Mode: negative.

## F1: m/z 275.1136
57.0346 (36) C3H5O-; 59.0138 (100) C2H3O2-; 87.0088 (30) C3H3O3-; 113.0613 (40) C6H9O2-
137.1560 (31); 143.0715 (47) C7H11O3-; 188.0959 (28); 275.1157 (32) C12H19O7- (precursor)
ID: Tentative composition C12H19O7-. The spectrum may be mixed. Elutes at 9.0 min. CE 30.

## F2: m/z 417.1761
59.0138 (100) C2H3O2-; 87.0087 (14) C3H3O3-; 143.0720 (14) C7H11O3-; 152.1233 (11)
230.1852 (10)
ID: Tentative composition C19H29O10-. The spectrum may be mixed. Elutes at 9.0 min. CE 30.

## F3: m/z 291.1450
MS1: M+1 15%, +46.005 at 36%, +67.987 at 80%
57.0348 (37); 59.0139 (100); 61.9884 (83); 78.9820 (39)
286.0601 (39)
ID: Tentative composition C13H23O7-. This ion alone may not settle the call. Much of the strong signal is not assigned to this ion. Elutes at 9.1 min. CE 30.

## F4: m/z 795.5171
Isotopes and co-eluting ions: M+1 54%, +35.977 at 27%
83.6955 (18); 108.6202 (17); 281.2490 (39) C18H33O2-; 303.2321 (100) C20H31O2-
795.5170 (31) C44H76O10P- (precursor)
ID: Ion C44H76O10P-, likely [M-H]- of C44H77O10P; structure open. Class: Glycerophospholipids. Elutes at 9.1 min. CE 30.

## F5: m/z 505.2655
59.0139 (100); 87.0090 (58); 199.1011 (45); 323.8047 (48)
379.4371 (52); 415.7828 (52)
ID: Tentative composition C24H41O11-. This ion alone may not settle the call. Much of the strong signal is not assigned to this ion. The spectrum may be mixed. Elutes at 9.1 min. CE 30.

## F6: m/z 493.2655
59.0140 (100) C2H3O2-; 61.9881 (61); 97.0662 (49) C6H9O-; 126.9120 (55)
169.1957 (46) C12H25-; 327.9009 (46)
ID: Tentative composition C23H41O11-. This ion alone may not settle the call. The spectrum may be mixed. Elutes at 9.1 min. CE 30.

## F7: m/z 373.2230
59.0139 (100) C2H3O2-; 66.7431 (16); 87.0090 (26) C3H3O3-; 94.7043 (14)
143.0711 (22) C7H11O3-
ID: Ion formula C19H33O7-; adduct and structure open. The spectrum may be mixed. Elutes at 9.3 min. CE 30.

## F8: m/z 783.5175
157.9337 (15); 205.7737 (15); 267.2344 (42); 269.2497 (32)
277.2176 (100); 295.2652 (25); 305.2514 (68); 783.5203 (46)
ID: Ion C43H76O10P-, likely [M-H]- of C43H77O10P; structure open. Elutes at 9.3 min. CE 30.

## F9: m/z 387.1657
59.0139 (100) C2H3O2-; 63.0001 (23); 66.9102 (18); 87.0091 (41) C3H3O3-
136.9550 (21); 141.0175 (27)
ID: Ion formula C18H27O9-; adduct and structure open. This scan alone may not settle the call. The spectrum may be mixed. Elutes at 9.3 min. CE 30.

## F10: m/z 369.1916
59.0138 (100) C2H3O2-; 84.0718 (44); 169.1774 (48)
ID: Tentative composition C19H29O7-. The spectrum may be mixed. Elutes at 9.3 min. CE 30.

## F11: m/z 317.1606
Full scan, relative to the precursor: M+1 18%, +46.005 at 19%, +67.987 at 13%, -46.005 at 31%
57.0346 (20) C3H5O-; 59.0139 (100) C2H3O2-; 87.0092 (36) C3H3O3-; 97.0666 (16) C6H9O-
99.0455 (49) C5H7O2-; 113.0606 (18) C6H9O2-; 145.8502 (17); 234.9760 (17)
235.9740 (16); 317.1599 (31) C15H25O7- (precursor)
ID: Tentative composition C15H25O7-. Elutes at 9.3 min. CE 30.

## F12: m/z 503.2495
59.0138 (100) C2H3O2-; 87.0089 (52) C3H3O3-; 87.9298 (38); 113.0611 (42) C6H9O2-
216.8927 (34); 425.3067 (39)
ID: Tentative composition C24H39O11-. This ion alone may not settle the call. The spectrum may be mixed. Elutes at 9.4 min. CE 30.

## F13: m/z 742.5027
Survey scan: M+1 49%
241.2190 (5); 267.2330 (100) C17H31O2-; 268.2375 (5); 288.2936 (13)
289.2968 (18); 290.3005 (4); 293.2139 (10); 354.7816 (4)
725.1475 (4)
ID: Tentative composition C40H73NO9P-. Elutes at 9.4 min. CE 30.

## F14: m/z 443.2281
59.0140 (100) C2H3O2-; 97.0662 (25) C6H9O-; 113.0614 (30) C6H9O2-; 179.9878 (19)
345.1219 (19); 434.3780 (22)
ID: Tentative composition C22H35O9-. This ion alone may not settle the call. The spectrum may be mixed. Elutes at 9.5 min. CE 30.

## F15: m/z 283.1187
57.0347 (52) C3H5O-; 59.0135 (47) C2H3O2-; 83.0500 (100) C5H7O-; 99.0449 (54) C5H7O2-
239.1660 (95); 239.2018 (57)
ID: Ion formula C14H19O6-; adduct and structure open. This scan alone may not settle the call. The spectrum may be mixed. Elutes at 9.6 min. CE 30.

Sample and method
Source: Caenorhabditis elegans
Instrument: Thermo Orbitrap ID-X Tribrid
Study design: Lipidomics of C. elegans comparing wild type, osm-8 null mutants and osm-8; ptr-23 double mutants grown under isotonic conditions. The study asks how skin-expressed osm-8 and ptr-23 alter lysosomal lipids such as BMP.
Medium: NGM plates with OP50, 51 mM NaCl
Genotype: osm-8(dr170) mutant
Time: day 1 adult
Method: negative mode lipidomics, C18
Material: whole worms (day 1 adults)
Dataset: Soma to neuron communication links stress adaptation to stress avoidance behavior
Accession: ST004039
